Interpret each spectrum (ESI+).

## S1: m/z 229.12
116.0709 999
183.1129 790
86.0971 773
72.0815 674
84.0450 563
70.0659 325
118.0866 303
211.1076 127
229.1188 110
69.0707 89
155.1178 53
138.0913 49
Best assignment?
Small ions: 155.1178 C8H15N2O+, 118.0866 C5H12NO2+, 116.0709 C5H10NO2+, 86.0971 C5H12N+, 84.0450 C4H6NO+. Possible markers: 86.0971 (leucine or isoleucine immonium), 84.0450 (glutamate or glutamine fragment). Elutes at 60 s.

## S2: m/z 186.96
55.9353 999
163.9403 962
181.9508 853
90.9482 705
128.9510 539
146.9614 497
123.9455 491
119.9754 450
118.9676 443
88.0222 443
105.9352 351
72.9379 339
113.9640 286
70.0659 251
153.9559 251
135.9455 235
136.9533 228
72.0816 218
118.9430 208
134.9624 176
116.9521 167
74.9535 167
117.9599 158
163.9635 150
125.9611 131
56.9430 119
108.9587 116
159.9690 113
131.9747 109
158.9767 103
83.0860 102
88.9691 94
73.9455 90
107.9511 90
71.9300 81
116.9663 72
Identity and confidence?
Likely inorganic or metal-containing ion. Estimated probability 0.80. Elutes at 64 s.

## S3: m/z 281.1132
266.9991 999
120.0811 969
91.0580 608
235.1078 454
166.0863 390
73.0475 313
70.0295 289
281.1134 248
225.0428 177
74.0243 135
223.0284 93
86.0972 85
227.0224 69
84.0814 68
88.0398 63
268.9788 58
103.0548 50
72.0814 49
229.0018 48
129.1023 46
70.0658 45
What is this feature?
Small ions: 120.0811 C8H10N+, 103.0548 C8H7+, 88.0398 C3H6NO2+, 84.0814 C5H10N+, 74.0243 C2H4NO2+. Possible markers: 120.0811 (phenylalanine immonium). Elutes at 65 s.

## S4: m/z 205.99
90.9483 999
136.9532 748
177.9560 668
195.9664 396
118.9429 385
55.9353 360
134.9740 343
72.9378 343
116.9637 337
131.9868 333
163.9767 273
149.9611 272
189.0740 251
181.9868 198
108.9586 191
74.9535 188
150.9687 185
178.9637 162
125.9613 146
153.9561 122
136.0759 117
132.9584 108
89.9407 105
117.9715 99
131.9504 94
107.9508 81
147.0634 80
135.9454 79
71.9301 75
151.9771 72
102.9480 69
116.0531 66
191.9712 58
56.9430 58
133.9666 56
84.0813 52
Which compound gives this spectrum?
Likely inorganic or metal-containing ion. Estimated probability 0.80. Elutes at 66 s.

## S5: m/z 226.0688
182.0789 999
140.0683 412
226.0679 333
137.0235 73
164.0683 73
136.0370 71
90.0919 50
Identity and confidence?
Small ions: 90.0919 C4H12NO+. Elutes at 67 s.

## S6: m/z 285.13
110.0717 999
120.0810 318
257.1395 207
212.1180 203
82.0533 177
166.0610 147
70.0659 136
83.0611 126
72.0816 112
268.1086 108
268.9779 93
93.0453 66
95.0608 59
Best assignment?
Small ions: 166.0610 C7H8N3O2+, 110.0717 C5H8N3+. Possible markers: 110.0717 (histidine immonium). Elutes at 67 s.

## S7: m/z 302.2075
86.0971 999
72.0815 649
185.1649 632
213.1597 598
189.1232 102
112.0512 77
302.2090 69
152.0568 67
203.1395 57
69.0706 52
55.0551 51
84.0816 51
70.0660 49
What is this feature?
Small ions: 112.0512 C4H6N3O+, 86.0971 C5H12N+. Possible markers: 86.0971 (leucine or isoleucine immonium). Elutes at 68 s.

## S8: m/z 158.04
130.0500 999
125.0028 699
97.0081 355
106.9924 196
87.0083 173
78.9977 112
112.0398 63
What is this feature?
Unassigned. Elutes at 68 s.

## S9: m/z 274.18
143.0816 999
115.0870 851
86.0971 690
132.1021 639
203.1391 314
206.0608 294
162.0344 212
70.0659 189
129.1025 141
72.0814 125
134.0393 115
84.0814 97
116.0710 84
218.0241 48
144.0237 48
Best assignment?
Small ions: 116.0710 C5H10NO2+, 86.0971 C5H12N+, 84.0814 C5H10N+. Possible markers: 86.0971 (leucine or isoleucine immonium). Elutes at 70 s.

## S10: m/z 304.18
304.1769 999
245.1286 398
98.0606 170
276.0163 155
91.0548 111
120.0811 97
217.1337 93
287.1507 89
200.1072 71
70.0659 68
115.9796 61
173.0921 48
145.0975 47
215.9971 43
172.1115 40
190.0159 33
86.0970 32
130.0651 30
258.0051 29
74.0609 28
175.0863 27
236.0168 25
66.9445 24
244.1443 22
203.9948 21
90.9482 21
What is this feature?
Small ions: 145.0975 C6H13N2O2+, 130.0651 C9H8N+, 120.0811 C8H10N+, 98.0606 C5H8NO+, 91.0548 C7H7+, 86.0970 C5H12N+. Possible markers: 120.0811 (phenylalanine immonium), 91.0548 (benzyl or tropylium). Elutes at 70 s.

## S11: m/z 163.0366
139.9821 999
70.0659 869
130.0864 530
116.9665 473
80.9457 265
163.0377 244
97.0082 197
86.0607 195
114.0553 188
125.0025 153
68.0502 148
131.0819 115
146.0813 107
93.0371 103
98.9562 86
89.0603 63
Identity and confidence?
Not annotated. Elutes at 72 s.

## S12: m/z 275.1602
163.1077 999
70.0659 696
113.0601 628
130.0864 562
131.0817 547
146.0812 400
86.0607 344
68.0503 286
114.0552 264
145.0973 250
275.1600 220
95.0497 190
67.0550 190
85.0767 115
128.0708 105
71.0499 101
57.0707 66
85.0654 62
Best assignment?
Small ions: 163.1077 C6H15N2O3+, 146.0812 C6H12NO3+, 145.0973 C6H13N2O2+, 131.0817 C5H11N2O2+, 130.0864 C6H12NO2+, 128.0708 C6H10NO2+, 114.0552 C5H8NO2+, 113.0601 C6H9O2+, 95.0497 C6H7O+, 86.0607 C4H8NO+, 85.0767 C4H9N2+, 85.0654 C5H9O+. Elutes at 73 s.

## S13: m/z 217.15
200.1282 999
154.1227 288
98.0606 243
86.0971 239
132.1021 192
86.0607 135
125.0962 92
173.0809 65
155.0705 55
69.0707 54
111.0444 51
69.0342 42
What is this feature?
Small ions: 86.0971 C5H12N+. Possible markers: 86.0971 (leucine or isoleucine immonium). Elutes at 74 s.

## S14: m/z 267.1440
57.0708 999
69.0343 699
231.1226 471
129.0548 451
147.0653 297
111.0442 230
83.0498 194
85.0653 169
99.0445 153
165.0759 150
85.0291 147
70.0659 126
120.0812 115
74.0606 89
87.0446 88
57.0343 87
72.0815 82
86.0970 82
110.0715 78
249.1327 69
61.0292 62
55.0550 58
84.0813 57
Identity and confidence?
Small ions: 165.0759 C6H13O5+, 147.0653 C6H11O4+, 120.0812 C8H10N+, 110.0715 C5H8N3+, 87.0446 C4H7O2+, 86.0970 C5H12N+, 85.0653 C5H9O+, 84.0813 C5H10N+, 83.0498 C5H7O+, 74.0606 C3H8NO+. Elutes at 74 s.

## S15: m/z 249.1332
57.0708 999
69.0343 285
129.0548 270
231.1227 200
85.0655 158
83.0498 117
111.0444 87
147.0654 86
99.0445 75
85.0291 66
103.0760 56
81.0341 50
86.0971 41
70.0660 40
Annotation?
Small ions: 147.0654 C6H11O4+, 129.0548 C6H9O3+, 103.0760 C5H11O2+, 99.0445 C5H7O2+, 85.0655 C5H9O+, 85.0291 C4H5O2+, 83.0498 C5H7O+, 81.0341 C5H5O+. Elutes at 76 s.

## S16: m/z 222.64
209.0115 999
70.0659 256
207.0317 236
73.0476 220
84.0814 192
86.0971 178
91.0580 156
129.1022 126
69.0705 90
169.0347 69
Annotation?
Unknown. Elutes at 76 s.

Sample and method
Sample origin: Penicillium viridicatum
Mass spectrometer: Q Exactive Plus
Preparation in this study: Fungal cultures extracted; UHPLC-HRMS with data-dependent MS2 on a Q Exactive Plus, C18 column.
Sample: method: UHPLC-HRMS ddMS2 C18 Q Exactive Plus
Title: environmental fungi dataset 01
Keywords: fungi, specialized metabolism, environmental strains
